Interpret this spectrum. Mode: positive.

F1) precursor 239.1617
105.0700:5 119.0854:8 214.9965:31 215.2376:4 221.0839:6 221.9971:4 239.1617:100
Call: Ion formula probably C12H24NaO3+. This ion alone may not settle the call. RT 3.3 min.

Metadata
Method: laboratory 24
Run type: pooled QC
Data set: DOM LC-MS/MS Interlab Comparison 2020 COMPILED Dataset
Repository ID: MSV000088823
